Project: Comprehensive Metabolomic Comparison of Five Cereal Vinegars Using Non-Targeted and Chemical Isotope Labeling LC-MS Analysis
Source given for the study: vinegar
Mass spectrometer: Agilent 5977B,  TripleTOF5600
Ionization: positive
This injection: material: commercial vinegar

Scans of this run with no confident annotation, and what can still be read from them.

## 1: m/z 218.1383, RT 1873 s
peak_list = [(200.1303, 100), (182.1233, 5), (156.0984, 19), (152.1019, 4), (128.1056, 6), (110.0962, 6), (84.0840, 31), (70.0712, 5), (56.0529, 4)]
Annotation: Ion formula probably C10H20NO4+. This spectrum alone may not be enough to confirm it.

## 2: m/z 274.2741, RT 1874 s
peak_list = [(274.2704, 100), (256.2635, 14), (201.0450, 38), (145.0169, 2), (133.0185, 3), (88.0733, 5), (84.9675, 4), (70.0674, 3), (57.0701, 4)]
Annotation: Precursor loses H2O to 256.2635. Low-mass fragments fit 57.0701 C4H9+. No formula scored well. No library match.

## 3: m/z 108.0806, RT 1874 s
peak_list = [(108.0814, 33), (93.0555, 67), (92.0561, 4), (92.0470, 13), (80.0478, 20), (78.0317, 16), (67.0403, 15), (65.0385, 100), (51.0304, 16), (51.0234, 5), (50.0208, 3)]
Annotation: Composition C7H10N+; not identified further. This scan alone may not settle the call.

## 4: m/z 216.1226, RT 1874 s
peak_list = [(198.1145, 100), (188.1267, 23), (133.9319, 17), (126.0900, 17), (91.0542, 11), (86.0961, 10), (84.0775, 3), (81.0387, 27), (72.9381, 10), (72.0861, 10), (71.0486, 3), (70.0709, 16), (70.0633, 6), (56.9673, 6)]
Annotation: Low-mass fragments fit 86.0961 C5H12N+. No formula scored well. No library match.

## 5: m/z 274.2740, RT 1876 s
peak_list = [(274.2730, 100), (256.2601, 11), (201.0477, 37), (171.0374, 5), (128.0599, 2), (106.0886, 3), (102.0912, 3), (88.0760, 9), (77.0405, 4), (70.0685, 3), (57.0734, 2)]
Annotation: Ion formula probably C16H36NO2+. This spectrum alone may not be enough to confirm it.

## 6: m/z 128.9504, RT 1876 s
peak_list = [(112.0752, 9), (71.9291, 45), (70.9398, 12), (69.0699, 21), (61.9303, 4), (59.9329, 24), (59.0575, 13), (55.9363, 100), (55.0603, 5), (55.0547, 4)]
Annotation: Reads as inorganic or metal-containing ion. Confidence 0.80.

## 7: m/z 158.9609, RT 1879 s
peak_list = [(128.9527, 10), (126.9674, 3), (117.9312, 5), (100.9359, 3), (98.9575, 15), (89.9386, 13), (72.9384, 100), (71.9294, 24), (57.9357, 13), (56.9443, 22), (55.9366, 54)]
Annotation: Reads as inorganic or metal-containing ion. Confidence 0.80.

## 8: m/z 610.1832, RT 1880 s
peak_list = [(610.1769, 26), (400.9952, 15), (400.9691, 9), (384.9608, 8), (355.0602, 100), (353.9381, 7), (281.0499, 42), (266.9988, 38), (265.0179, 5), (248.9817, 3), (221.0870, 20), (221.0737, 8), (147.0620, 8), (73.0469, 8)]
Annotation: Reads as siloxane background ion. This scan alone may not settle the call. Confidence 0.93.

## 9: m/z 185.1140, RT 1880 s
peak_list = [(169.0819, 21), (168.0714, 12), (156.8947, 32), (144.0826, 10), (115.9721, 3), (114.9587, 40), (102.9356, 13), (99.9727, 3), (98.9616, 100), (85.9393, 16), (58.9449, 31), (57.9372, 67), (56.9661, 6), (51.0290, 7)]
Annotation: Reads as inorganic or metal-containing ion. Confidence 0.80.

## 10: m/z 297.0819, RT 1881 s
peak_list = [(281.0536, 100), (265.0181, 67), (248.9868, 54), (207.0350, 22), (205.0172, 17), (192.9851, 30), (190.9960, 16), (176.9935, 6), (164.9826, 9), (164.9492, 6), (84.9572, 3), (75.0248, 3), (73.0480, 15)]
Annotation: Reads as siloxane background ion. Confidence 0.95.

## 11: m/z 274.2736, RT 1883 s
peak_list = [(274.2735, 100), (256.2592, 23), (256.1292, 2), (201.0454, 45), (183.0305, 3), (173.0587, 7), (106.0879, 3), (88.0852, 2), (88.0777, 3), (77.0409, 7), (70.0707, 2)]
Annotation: Ion formula probably C16H36NO2+. This spectrum alone may not be enough to confirm it.

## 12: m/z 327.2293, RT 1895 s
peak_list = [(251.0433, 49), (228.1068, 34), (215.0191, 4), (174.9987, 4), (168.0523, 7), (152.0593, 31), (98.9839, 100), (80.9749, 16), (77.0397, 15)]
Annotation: Ion C20H32NaO2+, likely [M+Na]+ of C20H32O2; structure open. Another ion of the same compound would help confirm this. Confidence 0.87.
Annotated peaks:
77.0397 C6H5+

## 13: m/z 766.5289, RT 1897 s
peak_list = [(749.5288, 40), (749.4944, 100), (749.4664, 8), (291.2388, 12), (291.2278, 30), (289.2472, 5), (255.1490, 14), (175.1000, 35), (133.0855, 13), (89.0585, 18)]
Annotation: Ion formula probably C39H76NO13+. This spectrum alone may not be enough to confirm it.

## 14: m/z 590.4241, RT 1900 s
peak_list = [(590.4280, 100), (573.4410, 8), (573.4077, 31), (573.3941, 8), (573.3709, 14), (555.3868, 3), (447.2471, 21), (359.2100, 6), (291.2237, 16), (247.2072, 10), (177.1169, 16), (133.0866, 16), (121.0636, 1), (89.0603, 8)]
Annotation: Ion formula probably C31H60NO9+.

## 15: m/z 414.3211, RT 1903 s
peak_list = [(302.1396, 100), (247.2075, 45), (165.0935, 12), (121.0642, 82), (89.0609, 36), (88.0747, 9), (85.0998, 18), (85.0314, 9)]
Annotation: Ion formula probably C23H44NO5+.

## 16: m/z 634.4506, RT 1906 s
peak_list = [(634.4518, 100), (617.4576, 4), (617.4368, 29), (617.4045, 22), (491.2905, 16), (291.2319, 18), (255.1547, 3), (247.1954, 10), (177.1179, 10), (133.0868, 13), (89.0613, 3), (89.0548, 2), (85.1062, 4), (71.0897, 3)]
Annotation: Composition C33H64NO10+; not identified further.

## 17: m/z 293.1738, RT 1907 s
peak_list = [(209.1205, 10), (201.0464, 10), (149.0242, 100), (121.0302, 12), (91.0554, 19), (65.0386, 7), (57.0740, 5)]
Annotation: Tentatively 2-nonoxycarbonylbenzoic acid, CCCCCCCCCOC(=O)c1ccccc1C(=O)O or a related isomer (C17H24O4, [M+H]+). Confidence 0.50.
Chance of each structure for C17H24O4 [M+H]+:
2-nonoxycarbonylbenzoic acid, CCCCCCCCCOC(=O)c1ccccc1C(=O)O, p=9%
monoisononyl phthalate, CC(C)CCCCCCOC(=O)c1ccccc1C(=O)O, p=8%
something else, p=83%
Annotated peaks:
65.0386 C5H5+
91.0554 C7H7+
149.0242 C8H5O3+ (loss of C9H20O)

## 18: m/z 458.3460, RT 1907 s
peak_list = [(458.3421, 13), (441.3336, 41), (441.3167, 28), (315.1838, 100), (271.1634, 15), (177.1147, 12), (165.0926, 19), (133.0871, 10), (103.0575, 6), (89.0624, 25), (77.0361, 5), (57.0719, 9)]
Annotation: Ion formula probably C25H48NO6+. This scan alone may not settle the call. Much of the strong signal is not assigned to this ion.

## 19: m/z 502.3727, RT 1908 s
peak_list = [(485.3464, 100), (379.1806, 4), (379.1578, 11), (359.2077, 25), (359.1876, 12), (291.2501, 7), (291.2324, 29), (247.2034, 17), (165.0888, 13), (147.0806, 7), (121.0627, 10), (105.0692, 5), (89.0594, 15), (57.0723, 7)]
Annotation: Ion formula probably C27H52NO7+. This scan alone may not settle the call. Confidence 0.86.
Chance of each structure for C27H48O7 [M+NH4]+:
CCCCCCCCCc1ccc(OCCOCCOCCOCCOCCOCCO)cc1, p=36%
CCCCCCCCCc1ccccc1OCCOCCOCCOCCOCCOCCO, p=16%
CCCCCCC(C)(C)c1ccc(OCCOCCOCCOCCOCCOCCO)cc1, p=3%
something else, p=45%
Annotated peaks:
105.0692 C8H9+
147.0806 C10H11O+
359.2077 C18H31O7+ (loss of C9H21N)
485.3464 C27H49O7+ (loss of NH3)

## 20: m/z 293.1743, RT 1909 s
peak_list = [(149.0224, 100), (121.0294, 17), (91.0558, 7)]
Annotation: Ion formula probably C17H25O4+. This spectrum alone may not be enough to confirm it.

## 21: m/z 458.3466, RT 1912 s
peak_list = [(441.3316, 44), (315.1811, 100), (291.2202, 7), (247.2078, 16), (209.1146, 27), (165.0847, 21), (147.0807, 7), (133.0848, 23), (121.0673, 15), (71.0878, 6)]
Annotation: Ion formula probably C25H48NO6+.

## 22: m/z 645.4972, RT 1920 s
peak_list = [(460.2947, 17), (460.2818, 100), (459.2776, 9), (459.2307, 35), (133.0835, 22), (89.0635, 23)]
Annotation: Ion formula probably C32H70NO11+. The selected precursor is its M+1 isotope peak.

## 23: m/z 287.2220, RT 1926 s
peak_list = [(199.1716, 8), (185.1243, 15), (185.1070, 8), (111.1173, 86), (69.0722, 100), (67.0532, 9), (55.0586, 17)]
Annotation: Ion formula probably C16H31O4+. This scan alone may not settle the call. Much of the strong signal is not assigned to this ion.

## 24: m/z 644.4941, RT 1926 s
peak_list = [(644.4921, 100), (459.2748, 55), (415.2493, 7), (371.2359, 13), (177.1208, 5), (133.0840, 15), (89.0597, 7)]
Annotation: Composition C32H70NO11+; not identified further. This scan alone may not settle the call.

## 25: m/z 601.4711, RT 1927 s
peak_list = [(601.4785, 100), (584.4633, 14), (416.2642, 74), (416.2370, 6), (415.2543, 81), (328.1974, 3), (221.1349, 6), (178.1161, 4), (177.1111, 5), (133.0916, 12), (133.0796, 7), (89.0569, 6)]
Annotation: Composition C30H66NO10+; not identified further. The selected precursor is its M+1 isotope peak.

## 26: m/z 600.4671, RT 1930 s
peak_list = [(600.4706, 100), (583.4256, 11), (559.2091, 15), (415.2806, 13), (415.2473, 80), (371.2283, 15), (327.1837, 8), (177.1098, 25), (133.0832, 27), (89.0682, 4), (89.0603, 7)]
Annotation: Composition C30H66NO10+; not identified further. This scan alone may not settle the call. Much of the strong signal is not assigned to this ion.

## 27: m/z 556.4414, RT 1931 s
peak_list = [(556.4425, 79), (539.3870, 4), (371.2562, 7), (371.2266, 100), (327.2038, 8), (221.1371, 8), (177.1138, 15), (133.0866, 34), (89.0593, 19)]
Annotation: [M+NH4]+ of C28H58O9; probably Octaethylene glycol monododecyl ether, CCCCCCCCCCCCOCCOCCOCCOCCOCCOCCOCCOCCO or a near isomer. Likely class: Organooxygen compounds. Confidence 0.73.
Chance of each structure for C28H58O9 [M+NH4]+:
Octaethylene glycol monododecyl ether, CCCCCCCCCCCCOCCOCCOCCOCCOCCOCCOCCOCCO, p=73%
something else, p=27%
Annotated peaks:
89.0593 C4H9O2+
133.0866 C6H13O3+
221.1371 C10H21O5+
327.2038 C14H31O8+
371.2266 C16H35O9+ (loss of C12H27N)
556.4425 C28H62NO9+ precursor

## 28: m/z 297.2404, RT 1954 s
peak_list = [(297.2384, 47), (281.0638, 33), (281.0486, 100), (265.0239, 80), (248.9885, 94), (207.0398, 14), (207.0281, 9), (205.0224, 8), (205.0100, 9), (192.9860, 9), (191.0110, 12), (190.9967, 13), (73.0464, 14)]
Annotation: Reads as siloxane background ion. Confidence 0.95.

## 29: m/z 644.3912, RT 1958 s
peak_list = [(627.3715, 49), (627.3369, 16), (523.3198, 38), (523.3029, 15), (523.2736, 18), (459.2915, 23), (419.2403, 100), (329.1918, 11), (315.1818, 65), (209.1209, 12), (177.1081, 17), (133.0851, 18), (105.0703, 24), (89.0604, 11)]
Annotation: Low-mass fragments fit 105.0703 C8H9+, 89.0604 C4H9O2+. No formula scored well. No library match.
